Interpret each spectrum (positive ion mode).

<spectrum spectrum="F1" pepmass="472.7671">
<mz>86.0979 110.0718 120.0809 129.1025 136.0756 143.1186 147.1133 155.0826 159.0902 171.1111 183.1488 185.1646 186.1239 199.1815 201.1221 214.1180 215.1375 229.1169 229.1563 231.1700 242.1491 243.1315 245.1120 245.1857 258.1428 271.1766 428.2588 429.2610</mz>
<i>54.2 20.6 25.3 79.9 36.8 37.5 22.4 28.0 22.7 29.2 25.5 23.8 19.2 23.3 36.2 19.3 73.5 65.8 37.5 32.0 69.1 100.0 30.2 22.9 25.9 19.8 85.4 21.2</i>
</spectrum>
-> Fragments with one fitting formula: 143.1186 C7H15N2O+, 136.0756 C8H10NO+, 129.1025 C6H13N2O+, 120.0809 C8H10N+. Possible markers: 136.0756 (tyrosine immonium), 120.0809 (phenylalanine immonium). No confident formula. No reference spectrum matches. Observed at 221 s.

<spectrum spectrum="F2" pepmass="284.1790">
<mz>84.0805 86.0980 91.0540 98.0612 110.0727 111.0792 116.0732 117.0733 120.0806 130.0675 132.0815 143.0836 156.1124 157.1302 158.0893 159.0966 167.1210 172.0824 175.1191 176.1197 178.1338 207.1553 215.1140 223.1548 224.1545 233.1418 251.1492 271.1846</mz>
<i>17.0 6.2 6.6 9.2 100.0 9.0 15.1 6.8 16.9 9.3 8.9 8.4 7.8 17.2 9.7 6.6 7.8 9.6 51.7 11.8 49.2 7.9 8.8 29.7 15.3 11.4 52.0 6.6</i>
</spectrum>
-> Fragments with one fitting formula: 156.1124 C7H14N3O+, 120.0806 C8H10N+, 91.0540 C7H7+, 84.0805 C5H10N+. Possible markers: 120.0806 (phenylalanine immonium), 84.0805 (lysine or pipecolate immonium). No confident formula. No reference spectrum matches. Observed at 221 s.

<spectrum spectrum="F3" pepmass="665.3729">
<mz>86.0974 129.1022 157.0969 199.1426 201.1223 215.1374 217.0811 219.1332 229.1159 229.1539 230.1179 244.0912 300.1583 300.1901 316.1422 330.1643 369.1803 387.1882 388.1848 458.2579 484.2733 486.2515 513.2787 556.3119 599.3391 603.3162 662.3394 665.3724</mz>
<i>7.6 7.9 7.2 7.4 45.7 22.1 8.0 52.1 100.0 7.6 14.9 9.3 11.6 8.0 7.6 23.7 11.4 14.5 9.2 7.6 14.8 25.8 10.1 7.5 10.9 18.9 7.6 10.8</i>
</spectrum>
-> Fragments with one fitting formula: 129.1022 C6H13N2O+. No confident formula. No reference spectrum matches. Observed at 223 s.

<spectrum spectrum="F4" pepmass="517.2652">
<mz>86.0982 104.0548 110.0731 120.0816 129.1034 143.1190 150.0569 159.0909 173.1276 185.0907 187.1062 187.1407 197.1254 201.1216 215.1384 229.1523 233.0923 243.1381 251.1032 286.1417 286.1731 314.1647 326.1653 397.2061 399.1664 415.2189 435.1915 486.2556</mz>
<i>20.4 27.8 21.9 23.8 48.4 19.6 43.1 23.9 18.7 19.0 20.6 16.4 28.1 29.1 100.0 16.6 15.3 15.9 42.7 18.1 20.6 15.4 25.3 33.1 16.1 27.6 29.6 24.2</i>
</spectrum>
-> Fragments with one fitting formula: 159.0909 C10H11N2+, 120.0816 C8H10N+. Possible markers: 159.0909 (tryptophan immonium), 120.0816 (phenylalanine immonium). No confident formula. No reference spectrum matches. Observed at 224 s.

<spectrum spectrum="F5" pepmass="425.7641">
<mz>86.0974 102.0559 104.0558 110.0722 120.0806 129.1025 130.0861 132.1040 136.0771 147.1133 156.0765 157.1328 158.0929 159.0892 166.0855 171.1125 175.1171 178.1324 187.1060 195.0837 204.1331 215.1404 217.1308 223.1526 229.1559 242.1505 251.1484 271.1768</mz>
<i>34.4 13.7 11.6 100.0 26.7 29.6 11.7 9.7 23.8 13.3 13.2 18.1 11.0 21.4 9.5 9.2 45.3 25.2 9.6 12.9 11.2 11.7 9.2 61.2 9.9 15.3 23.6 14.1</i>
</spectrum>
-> Fragments with one fitting formula: 156.0765 C6H10N3O2+, 129.1025 C6H13N2O+, 120.0806 C8H10N+. Possible markers: 120.0806 (phenylalanine immonium). No confident formula. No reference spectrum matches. Observed at 224 s.

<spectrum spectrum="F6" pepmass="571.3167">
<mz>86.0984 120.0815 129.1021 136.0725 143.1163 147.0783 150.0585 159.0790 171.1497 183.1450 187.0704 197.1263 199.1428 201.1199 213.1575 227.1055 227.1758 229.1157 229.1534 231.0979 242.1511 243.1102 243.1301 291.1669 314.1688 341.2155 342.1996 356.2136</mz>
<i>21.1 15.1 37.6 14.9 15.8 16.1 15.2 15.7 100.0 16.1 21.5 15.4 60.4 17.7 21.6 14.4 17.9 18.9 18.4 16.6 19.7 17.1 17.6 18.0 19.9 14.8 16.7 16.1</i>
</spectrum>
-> Fragments with one fitting formula: 171.1497 C9H19N2O+, 120.0815 C8H10N+. Possible markers: 120.0815 (phenylalanine immonium). No confident formula. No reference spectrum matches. Observed at 225 s.

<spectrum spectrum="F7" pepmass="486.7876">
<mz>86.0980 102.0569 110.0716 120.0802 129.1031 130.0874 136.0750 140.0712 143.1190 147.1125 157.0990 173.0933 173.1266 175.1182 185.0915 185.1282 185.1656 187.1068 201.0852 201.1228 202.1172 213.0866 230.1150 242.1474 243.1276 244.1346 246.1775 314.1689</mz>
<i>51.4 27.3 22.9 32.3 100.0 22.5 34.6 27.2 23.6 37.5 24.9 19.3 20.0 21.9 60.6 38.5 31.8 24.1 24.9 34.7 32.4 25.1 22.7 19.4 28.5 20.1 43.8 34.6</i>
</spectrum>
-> Fragments with one fitting formula: 147.1125 C6H15N2O2+, 140.0712 C7H10NO2+, 120.0802 C8H10N+. Possible markers: 120.0802 (phenylalanine immonium). No confident formula. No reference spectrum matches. Observed at 225 s.

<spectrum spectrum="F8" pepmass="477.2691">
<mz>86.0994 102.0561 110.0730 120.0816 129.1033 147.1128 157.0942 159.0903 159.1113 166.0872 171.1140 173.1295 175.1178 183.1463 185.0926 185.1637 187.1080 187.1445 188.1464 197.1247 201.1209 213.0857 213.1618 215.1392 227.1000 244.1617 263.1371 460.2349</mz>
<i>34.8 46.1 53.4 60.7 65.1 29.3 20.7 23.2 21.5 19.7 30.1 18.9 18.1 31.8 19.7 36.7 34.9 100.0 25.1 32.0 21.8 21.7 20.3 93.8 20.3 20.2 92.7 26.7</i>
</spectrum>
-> Tentative composition C24H37N4O6+. Observed at 226 s.
Peaks:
- 120.0816: C8H10N+
- 147.1128: C6H15N2O2+
- 166.0872: C9H12NO2+
- 185.0926: C8H13N2O3+
- 187.1080: C8H15N2O3+
- 187.1445: C9H19N2O2+
- 197.1247: C5H17N4O4+
- 215.1392: C10H19N2O3+

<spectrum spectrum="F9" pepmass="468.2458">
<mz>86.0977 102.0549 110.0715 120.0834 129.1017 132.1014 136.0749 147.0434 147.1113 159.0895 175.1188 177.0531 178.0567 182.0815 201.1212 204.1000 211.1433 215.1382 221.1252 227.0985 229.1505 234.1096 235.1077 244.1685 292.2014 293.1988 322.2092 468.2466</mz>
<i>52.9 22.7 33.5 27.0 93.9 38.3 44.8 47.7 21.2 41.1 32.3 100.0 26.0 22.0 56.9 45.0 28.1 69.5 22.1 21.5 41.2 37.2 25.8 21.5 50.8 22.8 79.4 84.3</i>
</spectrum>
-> Ion C26H34N3O5+, likely [M+H]+ of C26H33N3O5; structure open. A better scan would help confirm this. Observed at 227 s.
Possible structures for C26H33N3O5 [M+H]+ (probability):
- COc1cc(C=CC(=O)NCCCCNCCCNC(=O)C=Cc2ccc(O)cc2)ccc1O: 0.10
- COc1cc(C=CC(=O)N(CCCN)CCCCNC(=O)C=Cc2ccc(O)cc2)ccc1O: 0.05
- COc1cc(C=CC(=O)NCCCNCCCCNC(=O)C=Cc2ccc(O)cc2)ccc1O: 0.03
- other: 0.82
Peaks:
- 102.0549: C4H8NO2+
- 110.0715: C5H8N3+
- 129.1017: C6H13N2O+
- 132.1014: C6H14NO2+
- 136.0749: C8H10NO+
- 147.0434: C9H7O2+
- 177.0531: C8H7N3O2+•
- 182.0815: C9H12NO3+
- 211.1433: C11H19N2O2+
- 215.1382: C10H19N2O3+
- 234.1096: C8H16N3O5+
- 235.1077: C12H15N2O3+
- 244.1685: C16H22NO+
- 292.2014: C16H26N3O2+
- 293.1988: C17H27NO3+•
- 468.2466: C26H34N3O5+ precursor

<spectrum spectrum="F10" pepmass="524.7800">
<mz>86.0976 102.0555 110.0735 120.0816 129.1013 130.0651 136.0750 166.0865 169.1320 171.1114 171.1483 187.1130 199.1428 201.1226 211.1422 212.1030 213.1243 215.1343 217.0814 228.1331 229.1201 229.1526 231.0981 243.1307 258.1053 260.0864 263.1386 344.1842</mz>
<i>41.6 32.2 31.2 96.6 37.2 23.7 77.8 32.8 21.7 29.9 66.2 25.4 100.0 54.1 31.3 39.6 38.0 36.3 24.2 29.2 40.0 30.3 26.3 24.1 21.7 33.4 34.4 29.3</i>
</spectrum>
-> Fragments with one fitting formula: 130.0651 C9H8N+, 120.0816 C8H10N+, 102.0555 C4H8NO2+. Possible markers: 130.0651 (indole methylene), 120.0816 (phenylalanine immonium). No confident formula. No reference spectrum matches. Observed at 227 s.

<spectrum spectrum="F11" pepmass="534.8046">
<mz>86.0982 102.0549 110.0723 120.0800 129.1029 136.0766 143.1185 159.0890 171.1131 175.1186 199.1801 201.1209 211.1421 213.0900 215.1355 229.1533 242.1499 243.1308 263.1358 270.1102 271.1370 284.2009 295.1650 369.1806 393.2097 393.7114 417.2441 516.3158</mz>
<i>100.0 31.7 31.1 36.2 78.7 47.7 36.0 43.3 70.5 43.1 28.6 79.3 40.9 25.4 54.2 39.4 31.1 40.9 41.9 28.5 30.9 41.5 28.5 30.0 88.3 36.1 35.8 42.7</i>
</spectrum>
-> Fragments with one fitting formula: 143.1185 C7H15N2O+, 129.1029 C6H13N2O+, 120.0800 C8H10N+, 102.0549 C4H8NO2+. Possible markers: 120.0800 (phenylalanine immonium). No confident formula. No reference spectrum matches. Observed at 227 s.

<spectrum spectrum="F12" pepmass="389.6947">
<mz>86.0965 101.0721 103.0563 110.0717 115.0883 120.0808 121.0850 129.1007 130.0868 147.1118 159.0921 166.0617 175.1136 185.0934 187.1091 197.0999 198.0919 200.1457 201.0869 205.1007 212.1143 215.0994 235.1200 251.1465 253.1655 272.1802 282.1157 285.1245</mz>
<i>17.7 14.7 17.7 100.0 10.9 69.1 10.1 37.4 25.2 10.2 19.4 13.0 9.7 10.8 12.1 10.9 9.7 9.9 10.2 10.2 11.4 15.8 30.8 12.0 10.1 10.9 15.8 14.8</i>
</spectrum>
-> Fragments with one fitting formula: 159.0921 C10H11N2+, 130.0868 C6H12NO2+, 120.0808 C8H10N+, 86.0965 C5H12N+. Possible markers: 159.0921 (tryptophan immonium), 120.0808 (phenylalanine immonium), 86.0965 (leucine or isoleucine immonium). No confident formula. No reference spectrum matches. Observed at 228 s.

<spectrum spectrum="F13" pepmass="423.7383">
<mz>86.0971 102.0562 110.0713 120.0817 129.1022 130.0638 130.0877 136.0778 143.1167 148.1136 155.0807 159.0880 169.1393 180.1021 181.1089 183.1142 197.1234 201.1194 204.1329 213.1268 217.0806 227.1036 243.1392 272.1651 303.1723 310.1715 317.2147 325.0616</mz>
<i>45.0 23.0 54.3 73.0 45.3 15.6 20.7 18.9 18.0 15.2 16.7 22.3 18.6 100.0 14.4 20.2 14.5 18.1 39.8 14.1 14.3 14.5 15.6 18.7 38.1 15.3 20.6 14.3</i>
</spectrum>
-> Fragments with one fitting formula: 129.1022 C6H13N2O+, 110.0713 C5H8N3+, 86.0971 C5H12N+. Possible markers: 110.0713 (histidine immonium), 86.0971 (leucine or isoleucine immonium). No confident formula. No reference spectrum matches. Observed at 230 s.

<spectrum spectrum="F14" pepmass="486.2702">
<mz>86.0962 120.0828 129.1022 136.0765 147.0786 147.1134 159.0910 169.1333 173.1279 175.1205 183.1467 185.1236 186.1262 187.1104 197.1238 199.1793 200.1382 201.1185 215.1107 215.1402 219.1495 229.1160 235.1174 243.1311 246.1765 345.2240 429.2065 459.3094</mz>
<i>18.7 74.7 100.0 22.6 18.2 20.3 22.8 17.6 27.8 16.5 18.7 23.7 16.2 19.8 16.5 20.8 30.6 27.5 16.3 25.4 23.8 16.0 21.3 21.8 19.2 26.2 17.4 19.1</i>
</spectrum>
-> Fragments with one fitting formula: 159.0910 C10H11N2+, 136.0765 C8H10NO+, 129.1022 C6H13N2O+, 86.0962 C5H12N+. Possible markers: 159.0910 (tryptophan immonium), 136.0765 (tyrosine immonium), 86.0962 (leucine or isoleucine immonium). No confident formula. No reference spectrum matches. Observed at 230 s.

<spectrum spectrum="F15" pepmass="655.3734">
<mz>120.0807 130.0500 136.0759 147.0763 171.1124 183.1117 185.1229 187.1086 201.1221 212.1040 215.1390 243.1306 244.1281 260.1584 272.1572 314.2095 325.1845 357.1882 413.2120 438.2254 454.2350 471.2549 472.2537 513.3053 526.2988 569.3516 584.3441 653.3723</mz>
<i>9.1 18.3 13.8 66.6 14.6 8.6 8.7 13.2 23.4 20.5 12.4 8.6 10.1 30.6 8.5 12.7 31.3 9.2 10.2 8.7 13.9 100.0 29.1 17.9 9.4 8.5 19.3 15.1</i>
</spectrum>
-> Fragments with one fitting formula: 147.0763 C5H11N2O3+, 136.0759 C8H10NO+, 130.0500 C5H8NO3+, 120.0807 C8H10N+. No confident formula. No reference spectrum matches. Observed at 231 s.

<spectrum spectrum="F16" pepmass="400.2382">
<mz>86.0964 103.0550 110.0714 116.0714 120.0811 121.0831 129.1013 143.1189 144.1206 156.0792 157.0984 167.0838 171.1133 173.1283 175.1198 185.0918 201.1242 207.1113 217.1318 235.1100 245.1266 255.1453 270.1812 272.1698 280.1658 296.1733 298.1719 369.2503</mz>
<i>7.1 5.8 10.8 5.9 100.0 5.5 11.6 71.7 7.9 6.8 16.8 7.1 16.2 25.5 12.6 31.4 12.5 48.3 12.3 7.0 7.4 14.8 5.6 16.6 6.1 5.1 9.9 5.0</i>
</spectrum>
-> Fragments with one fitting formula: 120.0811 C8H10N+, 116.0714 C5H10NO2+, 110.0714 C5H8N3+, 103.0550 C8H7+, 86.0964 C5H12N+. Possible markers: 120.0811 (phenylalanine immonium). No confident formula. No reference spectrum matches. Observed at 232 s.

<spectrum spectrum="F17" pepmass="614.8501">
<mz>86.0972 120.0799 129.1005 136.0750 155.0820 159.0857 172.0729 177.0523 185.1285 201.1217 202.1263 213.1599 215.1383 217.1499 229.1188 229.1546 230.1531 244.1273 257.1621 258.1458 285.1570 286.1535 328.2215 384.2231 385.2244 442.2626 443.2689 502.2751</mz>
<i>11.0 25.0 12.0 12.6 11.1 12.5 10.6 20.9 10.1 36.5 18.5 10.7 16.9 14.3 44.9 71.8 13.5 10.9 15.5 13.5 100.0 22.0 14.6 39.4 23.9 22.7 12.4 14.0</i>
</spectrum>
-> Fragments with one fitting formula: 120.0799 C8H10N+, 86.0972 C5H12N+. Possible markers: 120.0799 (phenylalanine immonium). No confident formula. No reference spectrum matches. Observed at 232 s.

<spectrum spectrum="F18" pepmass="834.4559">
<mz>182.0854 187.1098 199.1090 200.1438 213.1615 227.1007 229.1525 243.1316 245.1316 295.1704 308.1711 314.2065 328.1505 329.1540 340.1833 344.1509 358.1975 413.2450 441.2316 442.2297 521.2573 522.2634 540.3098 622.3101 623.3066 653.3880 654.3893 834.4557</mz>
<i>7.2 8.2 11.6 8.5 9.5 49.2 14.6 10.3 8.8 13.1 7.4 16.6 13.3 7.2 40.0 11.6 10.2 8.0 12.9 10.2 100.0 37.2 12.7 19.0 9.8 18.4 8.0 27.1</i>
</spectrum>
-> Tentative composition C40H64N7O12+. Observed at 233 s.
Peaks:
- 200.1438: C14H18N+
- 243.1316: C9H17N5O3+•
- 245.1316: C19H17+
- 295.1704: C20H23O2+
- 314.2065: C15H28N3O4+
- 340.1833: C11H26N5O7+
- 622.3101: C29H44N5O10+
- 834.4557: C40H64N7O12+ precursor

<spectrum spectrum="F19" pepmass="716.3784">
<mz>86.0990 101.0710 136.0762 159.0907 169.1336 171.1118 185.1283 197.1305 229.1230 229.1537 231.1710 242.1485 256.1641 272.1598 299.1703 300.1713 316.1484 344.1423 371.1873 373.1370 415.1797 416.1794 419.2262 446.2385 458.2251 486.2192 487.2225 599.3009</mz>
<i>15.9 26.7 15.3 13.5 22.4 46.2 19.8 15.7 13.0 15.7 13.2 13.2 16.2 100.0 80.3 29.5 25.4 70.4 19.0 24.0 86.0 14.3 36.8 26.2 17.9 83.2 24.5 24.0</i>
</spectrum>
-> Fragments with one fitting formula: 169.1336 C9H17N2O+, 136.0762 C8H10NO+, 101.0710 C4H9N2O+. Possible markers: 136.0762 (tyrosine immonium). No confident formula. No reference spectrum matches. Observed at 234 s.

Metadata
Species: Mus musculus
MS platform: maXis 4G
Material: jejunum
Extract: methanol-water (7:3)
Treatment: vehicle
Dataset: Bile acids gavage experiment
Tags: bile acids, mice
